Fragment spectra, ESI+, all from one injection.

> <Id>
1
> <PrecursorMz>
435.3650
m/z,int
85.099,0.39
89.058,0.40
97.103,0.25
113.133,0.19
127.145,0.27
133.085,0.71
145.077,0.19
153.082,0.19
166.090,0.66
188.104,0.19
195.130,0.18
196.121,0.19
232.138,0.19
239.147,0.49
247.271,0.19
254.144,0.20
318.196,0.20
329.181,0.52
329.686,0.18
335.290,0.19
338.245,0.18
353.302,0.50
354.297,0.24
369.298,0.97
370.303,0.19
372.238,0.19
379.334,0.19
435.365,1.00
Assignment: The ion is C24H51O6+. A better scan would help confirm this. Eluted at 7.5 min.

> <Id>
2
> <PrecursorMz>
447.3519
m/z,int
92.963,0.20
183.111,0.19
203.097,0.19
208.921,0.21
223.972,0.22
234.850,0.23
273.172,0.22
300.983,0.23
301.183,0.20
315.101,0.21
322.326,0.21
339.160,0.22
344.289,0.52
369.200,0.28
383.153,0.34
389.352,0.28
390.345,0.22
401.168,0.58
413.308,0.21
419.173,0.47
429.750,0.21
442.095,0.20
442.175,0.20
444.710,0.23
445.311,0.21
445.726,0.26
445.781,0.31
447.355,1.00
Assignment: The ion is C25H48N2NaO3+. This ion alone may not settle the call. Much of the strong signal is not assigned to this ion. Eluted at 6.0 min.

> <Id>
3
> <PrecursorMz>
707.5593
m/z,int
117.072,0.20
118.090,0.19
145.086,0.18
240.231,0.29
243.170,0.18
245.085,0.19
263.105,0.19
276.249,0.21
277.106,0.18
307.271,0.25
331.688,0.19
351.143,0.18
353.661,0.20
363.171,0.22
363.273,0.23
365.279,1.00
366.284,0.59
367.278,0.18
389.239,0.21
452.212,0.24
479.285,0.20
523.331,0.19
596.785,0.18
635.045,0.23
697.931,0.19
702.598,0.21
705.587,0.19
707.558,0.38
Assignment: Ion formula probably C38H76N4NaO6+. A better scan would help confirm this. Eluted at 4.8 min.

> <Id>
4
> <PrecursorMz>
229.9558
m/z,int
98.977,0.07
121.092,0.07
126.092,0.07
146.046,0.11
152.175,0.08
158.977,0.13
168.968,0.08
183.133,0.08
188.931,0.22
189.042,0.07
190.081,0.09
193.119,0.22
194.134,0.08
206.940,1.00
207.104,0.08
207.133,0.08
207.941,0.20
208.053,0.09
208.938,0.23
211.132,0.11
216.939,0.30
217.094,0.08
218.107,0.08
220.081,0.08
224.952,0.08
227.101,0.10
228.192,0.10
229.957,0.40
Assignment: Likely inorganic or metal-containing ion. A better scan would help confirm this. (p = 0.75). Eluted at 4.5 min.

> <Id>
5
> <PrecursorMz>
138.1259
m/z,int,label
96.082,0.73,C6H10N+ (C3H6 lost)
97.097,0.06,
115.965,0.27,
126.045,0.25,
138.127,1.00,precursor
Assignment: Ion formula probably C9H16N+. A better scan would help confirm this. (p = 0.70). Eluted at 4.8 min.
Ranked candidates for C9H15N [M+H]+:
  Triallylamine, C=CCN(CC=C)CC=C: 0.28
  none of these: 0.72

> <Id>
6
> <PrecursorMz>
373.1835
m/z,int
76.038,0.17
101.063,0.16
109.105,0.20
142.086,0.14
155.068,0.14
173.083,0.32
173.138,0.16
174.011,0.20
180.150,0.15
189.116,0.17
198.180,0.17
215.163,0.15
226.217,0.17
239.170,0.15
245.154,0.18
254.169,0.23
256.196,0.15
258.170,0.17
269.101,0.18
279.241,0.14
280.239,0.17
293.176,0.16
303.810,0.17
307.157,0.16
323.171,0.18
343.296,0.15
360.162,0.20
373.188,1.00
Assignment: Ion formula probably C18H29O8+. This spectrum alone may not be enough to confirm it. Much of the strong signal is not assigned to this ion. Eluted at 4.7 min.

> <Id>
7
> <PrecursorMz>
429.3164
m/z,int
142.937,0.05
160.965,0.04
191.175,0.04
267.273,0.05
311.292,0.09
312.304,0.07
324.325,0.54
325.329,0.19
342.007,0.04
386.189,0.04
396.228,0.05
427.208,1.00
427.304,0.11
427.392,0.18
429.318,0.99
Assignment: Ion formula probably C24H45O6+. A better scan would help confirm this. Eluted at 6.6 min.

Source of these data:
Organism or sample type: Homo sapiens
Mass spectrometer: maXis
Sample metadata: time: 4 months after first collection (Time2); method: maXis Impact, ESI positive; material: hand skin swab; extract: ethanol-water (1:1)
Title: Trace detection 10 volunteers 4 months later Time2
